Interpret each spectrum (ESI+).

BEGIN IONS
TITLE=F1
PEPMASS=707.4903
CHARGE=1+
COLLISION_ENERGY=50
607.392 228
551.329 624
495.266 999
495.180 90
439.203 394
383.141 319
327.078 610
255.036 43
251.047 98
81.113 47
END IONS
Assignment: Formula candidates: C43H68N2O4P+ 0.20. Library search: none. tR 0.7 min.

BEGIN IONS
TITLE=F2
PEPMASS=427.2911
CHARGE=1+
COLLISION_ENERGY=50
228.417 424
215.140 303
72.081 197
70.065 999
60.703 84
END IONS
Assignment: C21H39N4O5+; most likely C21H38N4O5 as [M+H]+. No structure assigned. tR 1.3 min.
Peaks:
  72.081 C4H10N+
  70.065 C4H8N+

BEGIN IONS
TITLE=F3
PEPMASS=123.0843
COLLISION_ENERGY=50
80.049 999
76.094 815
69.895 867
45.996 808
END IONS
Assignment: Tentative composition C4H12NO3+. The selected precursor is its M+1 isotope peak. tR 0.6 min.

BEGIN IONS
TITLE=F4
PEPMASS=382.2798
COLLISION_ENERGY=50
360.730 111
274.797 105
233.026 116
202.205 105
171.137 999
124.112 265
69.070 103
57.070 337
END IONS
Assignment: Composition C18H40NO7+; not identified further. A better scan would help confirm this. tR 0.8 min.
Peaks:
  171.137 C10H19O2+
  69.070 C5H9+
  57.070 C4H9+

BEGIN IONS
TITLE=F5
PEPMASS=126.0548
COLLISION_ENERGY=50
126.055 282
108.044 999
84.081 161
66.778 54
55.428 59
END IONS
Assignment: C6H8NO2+; most likely C6H7NO2 as [M+H]+. No structure assigned. A better scan would help confirm this. tR 1.7 min.
Peaks:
  126.055 precursor
  108.044 C6H6NO+ (loss of H2O)

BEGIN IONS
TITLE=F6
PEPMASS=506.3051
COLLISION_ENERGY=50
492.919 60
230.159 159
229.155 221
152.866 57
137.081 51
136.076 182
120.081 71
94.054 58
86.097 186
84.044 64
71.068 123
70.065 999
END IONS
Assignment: [M+H]+ of C26H40N4O6; a weak lead is CCC(C)C(NC(=O)C1CCCN1C(=O)C(NC(=O)C(N)Cc1ccc(O)cc1)C(C)CC)C(=O)O or something close to it. The selected precursor is its M+1 isotope peak. tR 2.5 min.

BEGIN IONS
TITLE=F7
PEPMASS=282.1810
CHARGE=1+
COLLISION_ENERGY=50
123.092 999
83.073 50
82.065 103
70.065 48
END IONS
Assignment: C14H24N3O3+; most likely C14H23N3O3 as [M+H]+. No structure assigned. Class: Carboxylic acids and derivatives. tR 1.5 min.
Peaks:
  123.092 C7H11N2+
  82.065 C5H8N+
  70.065 C4H8N+

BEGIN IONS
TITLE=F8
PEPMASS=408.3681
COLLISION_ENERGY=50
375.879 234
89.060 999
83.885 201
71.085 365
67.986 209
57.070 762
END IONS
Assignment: Tentative composition C22H50NO5+. tR 0.8 min.
Peaks:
  71.085 C5H11+
  57.070 C4H9+
Ranked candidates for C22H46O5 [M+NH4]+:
  2-[2-[2-(2-tetradecoxyethoxy)ethoxy]ethoxy]ethanol, CCCCCCCCCCCCCCOCCOCCOCCOCCO 0.20
  not listed 0.80

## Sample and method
Mass spectrometer: Thermo Orbitrap Exploris 240
Run type: pooled QC
Sample: material: Bacterial cells
Study: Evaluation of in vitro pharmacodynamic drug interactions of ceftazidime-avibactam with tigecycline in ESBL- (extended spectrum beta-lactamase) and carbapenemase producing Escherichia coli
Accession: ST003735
